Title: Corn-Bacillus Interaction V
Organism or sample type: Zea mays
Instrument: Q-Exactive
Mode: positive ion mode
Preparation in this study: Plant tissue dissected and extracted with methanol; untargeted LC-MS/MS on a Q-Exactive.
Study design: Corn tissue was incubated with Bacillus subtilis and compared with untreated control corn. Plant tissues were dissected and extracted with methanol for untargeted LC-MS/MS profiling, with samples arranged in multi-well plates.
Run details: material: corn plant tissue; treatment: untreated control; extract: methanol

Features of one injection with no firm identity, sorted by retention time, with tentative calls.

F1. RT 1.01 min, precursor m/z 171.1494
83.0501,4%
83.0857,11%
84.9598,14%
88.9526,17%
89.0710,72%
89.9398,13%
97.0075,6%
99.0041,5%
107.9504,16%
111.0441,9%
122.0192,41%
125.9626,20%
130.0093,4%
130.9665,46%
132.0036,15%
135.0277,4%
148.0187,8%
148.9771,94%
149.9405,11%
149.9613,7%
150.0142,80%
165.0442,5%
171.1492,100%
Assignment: Ion formula probably C9H19N2O+. A better scan would help confirm this. Much of the strong signal is not assigned to this ion.

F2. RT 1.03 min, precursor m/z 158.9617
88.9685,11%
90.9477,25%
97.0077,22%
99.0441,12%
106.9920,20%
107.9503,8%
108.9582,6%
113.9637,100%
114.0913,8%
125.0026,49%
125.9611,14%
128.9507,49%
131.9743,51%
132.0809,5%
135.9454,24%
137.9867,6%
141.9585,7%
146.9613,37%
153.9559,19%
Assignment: Likely inorganic or metal-containing ion.

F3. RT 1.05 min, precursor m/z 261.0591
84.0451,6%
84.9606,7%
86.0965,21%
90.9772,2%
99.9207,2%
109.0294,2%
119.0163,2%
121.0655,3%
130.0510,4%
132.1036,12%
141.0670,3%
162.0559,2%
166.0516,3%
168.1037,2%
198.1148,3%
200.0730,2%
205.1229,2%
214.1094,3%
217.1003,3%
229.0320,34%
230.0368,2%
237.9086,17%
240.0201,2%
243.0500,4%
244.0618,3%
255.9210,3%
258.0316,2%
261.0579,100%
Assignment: Neutral losses: CH4O to 229.0320. By mass alone: 121.0655 C8H9O+, 109.0294 C6H5O2+, 84.0451 C4H6NO+.

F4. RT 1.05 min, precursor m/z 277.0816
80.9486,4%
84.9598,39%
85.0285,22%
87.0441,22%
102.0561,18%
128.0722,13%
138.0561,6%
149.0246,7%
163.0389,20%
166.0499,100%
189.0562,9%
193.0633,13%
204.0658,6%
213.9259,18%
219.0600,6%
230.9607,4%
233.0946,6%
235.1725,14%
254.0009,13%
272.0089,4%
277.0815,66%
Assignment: By mass alone: 87.0441 C4H7O2+, 85.0285 C4H5O2+.

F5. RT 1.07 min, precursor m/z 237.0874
84.9605,5%
89.0395,5% "C7H5+"
117.0350,5%
120.0809,9% "C8H10N+"
124.9927,7%
135.0441,10% "C8H7O2+"
143.0017,20%
145.0303,10%
161.0122,14%
163.0391,100% "C9H7O3+ (loss of C2H6N2O)"
164.0426,10%
166.0501,11% "C8H8NO3+ (loss of C3H5NO)"
166.0885,12%
172.9548,5%
177.0570,6%
185.0119,18%
203.0257,6%
213.9226,12%
237.0872,31% "precursor"
Assignment: Ion formula probably C11H13N2O4+. A better scan would help confirm this.

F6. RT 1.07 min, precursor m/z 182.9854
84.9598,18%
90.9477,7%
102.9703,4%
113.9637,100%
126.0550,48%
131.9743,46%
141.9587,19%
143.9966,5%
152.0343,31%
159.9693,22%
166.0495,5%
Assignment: Likely inorganic or metal-containing ion.

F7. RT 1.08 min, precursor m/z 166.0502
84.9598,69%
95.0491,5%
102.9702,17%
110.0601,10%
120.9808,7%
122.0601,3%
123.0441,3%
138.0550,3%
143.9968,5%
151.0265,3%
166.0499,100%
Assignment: Ion formula probably C8H8NO3+. Possibly formed in the source.

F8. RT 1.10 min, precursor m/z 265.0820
100.0393,7% "C4H6NO2+"
110.0600,4% "C6H8NO+"
138.0552,6% "C7H8NO2+"
147.0442,7% "C9H7O2+"
166.0500,65% "C8H8NO3+ (loss of C4H5NO2)"
167.0536,7%
204.1020,16%
221.0923,7% "C11H13N2O3+ (loss of CO2)"
265.0817,100% "precursor"
Assignment: Ion formula probably C12H13N2O5+.

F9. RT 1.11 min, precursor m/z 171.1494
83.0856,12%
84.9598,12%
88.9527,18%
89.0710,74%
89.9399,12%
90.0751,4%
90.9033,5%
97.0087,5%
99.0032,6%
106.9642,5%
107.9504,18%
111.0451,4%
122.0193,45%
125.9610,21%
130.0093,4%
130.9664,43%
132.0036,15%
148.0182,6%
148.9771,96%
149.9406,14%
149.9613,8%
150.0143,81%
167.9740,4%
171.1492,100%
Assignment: Ion formula probably C9H19N2O+. A better scan would help confirm this. Much of the strong signal is not assigned to this ion.

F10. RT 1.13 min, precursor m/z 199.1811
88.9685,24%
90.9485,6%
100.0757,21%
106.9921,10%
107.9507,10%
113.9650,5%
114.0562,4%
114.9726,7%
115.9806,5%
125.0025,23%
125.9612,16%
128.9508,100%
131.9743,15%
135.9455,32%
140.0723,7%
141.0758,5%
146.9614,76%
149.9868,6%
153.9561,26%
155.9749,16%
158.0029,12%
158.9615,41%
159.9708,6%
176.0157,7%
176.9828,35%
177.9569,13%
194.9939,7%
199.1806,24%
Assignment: Ion formula probably C11H23N2O+. This spectrum alone may not be enough to confirm it. Much of the strong signal is not assigned to this ion.

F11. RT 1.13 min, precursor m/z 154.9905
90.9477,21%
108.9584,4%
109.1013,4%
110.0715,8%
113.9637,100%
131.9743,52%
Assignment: Likely inorganic or metal-containing ion.

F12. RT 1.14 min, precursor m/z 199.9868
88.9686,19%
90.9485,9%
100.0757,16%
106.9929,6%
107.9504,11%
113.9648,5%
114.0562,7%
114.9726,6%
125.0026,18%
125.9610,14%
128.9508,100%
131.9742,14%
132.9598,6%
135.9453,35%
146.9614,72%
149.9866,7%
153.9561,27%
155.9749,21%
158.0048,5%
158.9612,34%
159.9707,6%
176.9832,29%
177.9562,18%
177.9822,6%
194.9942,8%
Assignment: Likely inorganic or metal-containing ion.

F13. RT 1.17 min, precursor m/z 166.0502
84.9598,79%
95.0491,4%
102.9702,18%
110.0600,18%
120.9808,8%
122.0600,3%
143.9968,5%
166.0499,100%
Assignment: Ion formula probably C8H8NO3+. Possibly formed in the source.

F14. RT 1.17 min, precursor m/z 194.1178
107.0492,5% "C7H7O+ (loss of C4H9NO)"
109.9585,3%
113.9638,4%
135.0440,55% "C8H7O2+ (loss of C3H9N)"
136.0477,6%
140.0704,3% "C7H10NO2+ (loss of C4H6)"
150.0550,25% "C8H8NO2+ (loss of C3H8)"
151.0266,4%
166.0499,9%
170.9730,2%
172.9530,3%
178.0499,22%
179.0208,3%
194.1176,100% "precursor"
Assignment: C11H16NO2+; most likely C11H15NO2 as [M+H]+. No structure assigned.

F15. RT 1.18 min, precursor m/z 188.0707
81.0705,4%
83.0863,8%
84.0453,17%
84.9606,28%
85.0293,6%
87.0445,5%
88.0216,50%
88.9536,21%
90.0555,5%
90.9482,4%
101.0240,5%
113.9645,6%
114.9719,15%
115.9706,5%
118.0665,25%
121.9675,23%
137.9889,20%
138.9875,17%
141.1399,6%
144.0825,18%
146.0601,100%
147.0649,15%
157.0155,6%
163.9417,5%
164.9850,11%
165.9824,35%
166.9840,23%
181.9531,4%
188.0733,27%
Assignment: Ion formula C11H10NO2+; adduct and structure open. Possibly formed in the source. Much of the strong signal is not assigned to this ion.

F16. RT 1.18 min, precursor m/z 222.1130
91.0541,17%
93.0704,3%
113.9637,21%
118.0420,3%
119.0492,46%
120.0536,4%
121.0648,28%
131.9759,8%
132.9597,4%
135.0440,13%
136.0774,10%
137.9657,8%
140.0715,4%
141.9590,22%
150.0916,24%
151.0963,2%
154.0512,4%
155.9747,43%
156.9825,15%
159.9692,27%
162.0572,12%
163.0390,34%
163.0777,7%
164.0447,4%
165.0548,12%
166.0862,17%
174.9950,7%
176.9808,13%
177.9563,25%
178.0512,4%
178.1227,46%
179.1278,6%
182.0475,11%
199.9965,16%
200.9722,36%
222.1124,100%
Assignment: Ion formula C12H16NO3+; adduct and structure open.
